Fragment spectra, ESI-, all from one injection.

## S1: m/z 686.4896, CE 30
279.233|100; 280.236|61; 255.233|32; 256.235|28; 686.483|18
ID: [M-H]- of C38H71O8P; probably CCCCCC=CCC=CCCCCCCCC(=O)OC(COC(=O)CCCCCCCCCCCCCCC)COP(=O)(O)OC or a near isomer. What was isolated is the M+1 isotope of that ion. RT = 10.5 min

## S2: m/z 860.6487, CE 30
814.641|100 = C46H88NO10-; 410.365|25 = C25H48NO3-
ID: Composition C47H90NO12-; not identified further. RT = 10.5 min

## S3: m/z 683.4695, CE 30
277.217|100 = C18H29O2-; 255.232|29 = C16H31O2-; 683.461|7 = C38H68O8P- (precursor); 277.656|5
ID: Ion C38H68O8P-, likely [M-H]- of C38H69O8P; structure open. RT = 10.5 min.
Possible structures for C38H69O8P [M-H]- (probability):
28% CCC=CCC=CCC=CCCCCCCCC(=O)OC(COC(=O)CCCCCCCCCCCCCCC)COP(=O)(O)OC
4% CCC=CCC=CCC=CCCCCCCCC(=O)OCC(COP(=O)(O)OC)OC(=O)CCCCCCCCCCCCCCC (in silico)
68% not listed

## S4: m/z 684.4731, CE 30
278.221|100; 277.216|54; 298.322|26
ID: Composition C38H68O8P-; not identified further. What was isolated is the M+1 isotope of that ion. RT = 10.5 min

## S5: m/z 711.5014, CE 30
277.216|100 = C18H29O2-; 281.250|90; 279.233|55 = C18H31O2-; 283.259|53
ID: Ion C40H72O8P-, likely [M-H]- of C40H73O8P; structure open. RT = 10.6 min.
Possible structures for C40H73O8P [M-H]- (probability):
30% CCC=CCC=CCC=CCCCCCCCC(=O)OC(COC(=O)CCCCCCCCCCCCCCCCC)COP(=O)(O)OC
70% not listed

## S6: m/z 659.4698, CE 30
255.234|100 = C16H31O2-; 423.253|69 = C20H40O7P-
ID: Tentatively CCCCCCC=CCCCCCCCC(=O)OC(COC(=O)CCCCCCCCCCCCCCC)COP(=O)(O)OC or a related isomer (C36H69O8P, [M-H]-). RT = 10.6 min.
Possible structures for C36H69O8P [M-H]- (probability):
54% CCCCCCC=CCCCCCCCC(=O)OC(COC(=O)CCCCCCCCCCCCCCC)COP(=O)(O)OC
46% not listed

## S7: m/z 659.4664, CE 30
255.234|100 = C16H31O2-; 423.256|60; 253.219|15; 167.010|13
ID: Composition C36H68O8P-; not identified further. A better scan would help confirm this. RT = 10.6 min.
Possible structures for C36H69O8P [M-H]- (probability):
10% CCCCCCCCCCCCCCCC(=O)OCC(COP(=O)(O)O)OC(=O)CCCCCCCC1CC1CCCCCC
6% CCCCC=CCCCCCCCCCC(=O)OC(COC(=O)CCCCCCCCCCCCCCC)COP(=O)(O)OC
5% CCCCCC=CCCCCCCCC(=O)OC(COC(=O)CCCCCCCCCCCCCCC)COP(=O)(O)OCC
79% not listed

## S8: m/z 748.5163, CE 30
712.539|100 = C40H74NO9-; 532.477|33 = C36H65Cl-•; 748.515|25 = C40H75ClNO9- (precursor)
ID: Ion C40H75ClNO9-, likely [M+Cl]- of C40H75NO9; structure open. RT = 10.6 min

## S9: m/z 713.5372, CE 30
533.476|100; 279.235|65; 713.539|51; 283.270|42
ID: Tentative composition C44H73O7-. A better scan would help confirm this. RT = 10.6 min

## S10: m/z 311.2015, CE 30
149.097|100 = C10H13O-; 183.012|29
ID: Ion C21H27O2-, likely [M-H]- of C21H28O2; structure open. RT = 10.7 min.
Possible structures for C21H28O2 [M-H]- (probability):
10% 2-[(3,5-diethyl-2-hydroxyphenyl)methyl]-4,6-diethylphenol, CCc1cc(CC)c(O)c(Cc2cc(CC)cc(CC)c2O)c1
7% Cc1cc(Cc2cc(C)c(C(C)C)cc2O)c(O)cc1C(C)C
6% 2-tert-butyl-6-[(3-tert-butyl-2-hydroxyphenyl)methyl]phenol, CC(C)(C)c1cccc(Cc2cccc(C(C)(C)C)c2O)c1O
6% 4-tert-butyl-2-[(5-tert-butyl-2-hydroxyphenyl)methyl]phenol, CC(C)(C)c1ccc(O)c(Cc2cc(C(C)(C)C)ccc2O)c1
71% not listed

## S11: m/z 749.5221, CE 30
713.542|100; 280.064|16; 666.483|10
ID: A weak lead: HexCer 34:2;O3, C40H75NO9, [M+Cl]-. What was isolated is the M+1 isotope of that ion. RT = 10.7 min

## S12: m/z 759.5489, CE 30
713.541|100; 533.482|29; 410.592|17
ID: Tentative composition C41H76NO11-. What was isolated is the M+1 isotope of that ion. RT = 10.7 min

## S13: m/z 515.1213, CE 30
191.056|100 = C7H11O6-; 173.044|84; 179.034|60 = C9H7O4-
ID: Ion C25H23O12-, likely [M-H]- of C25H24O12; structure open. A better scan would help confirm this. RT = 10.7 min.
Possible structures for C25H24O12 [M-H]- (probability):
14% Isochlorogenic acid A, O=C(C=Cc1ccc(O)c(O)c1)OC1CC(O)(C(=O)O)CC(OC(=O)C=Cc2ccc(O)c(O)c2)C1O
12% 3,4-di-O-caffeoylquinic acid, O=C(C=Cc1ccc(O)c(O)c1)OC1CC(O)(C(=O)O)CC(O)C1OC(=O)C=Cc1ccc(O)c(O)c1
7% Cynarin, O=C(C=Cc1ccc(O)c(O)c1)OC1CC(OC(=O)C=Cc2ccc(O)c(O)c2)(C(=O)O)CC(O)C1O
7% O=C(C=Cc1ccc(O)c(O)c1)OC1CCC(OC(=O)C=Cc2ccc(O)c(O)c2)(C(=O)O)C(O)C1O
5% O=C(C=Cc1ccc(O)c(O)c1)OC1CC(O)(C(=O)O)CC(O)C1OC(=O)C=Cc1cc(O)cc(O)c1
55% not listed

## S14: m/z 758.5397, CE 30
712.535|100 = C40H74NO9-; 532.470|25
ID: Composition C41H76NO11-; not identified further. A better scan would help confirm this. RT = 10.8 min

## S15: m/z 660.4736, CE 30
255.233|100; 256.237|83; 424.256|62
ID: Tentative composition C36H68O8P-. What was isolated is the M+1 isotope of that ion. RT = 10.8 min

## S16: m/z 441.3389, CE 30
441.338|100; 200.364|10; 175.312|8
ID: Composition C29H45O3-; not identified further. A better scan would help confirm this. RT = 10.8 min

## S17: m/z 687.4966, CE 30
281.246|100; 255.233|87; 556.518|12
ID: Tentative composition C38H72O8P-. A better scan would help confirm this. RT = 10.8 min

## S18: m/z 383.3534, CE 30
337.348|100 = C23H45O-; 383.351|32 = C24H47O3- (precursor); 331.714|13
ID: Composition C24H47O3-; not identified further. A better scan would help confirm this. RT = 10.9 min

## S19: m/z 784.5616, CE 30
738.550|100 = C42H76NO9-; 558.493|63
ID: Probably HexCer 36:3;O3, C42H77NO9, as [M+HCOO]-. RT = 10.9 min

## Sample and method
Species: Ipomoea batatas
Instrument: Shimadzu LCMS-9030
Extract: 80% methanol
Material: leaves
Strain: Blesbok
Method: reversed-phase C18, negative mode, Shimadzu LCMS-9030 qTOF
Sample: sample source: leaves Biological Replication; number: 2
Study: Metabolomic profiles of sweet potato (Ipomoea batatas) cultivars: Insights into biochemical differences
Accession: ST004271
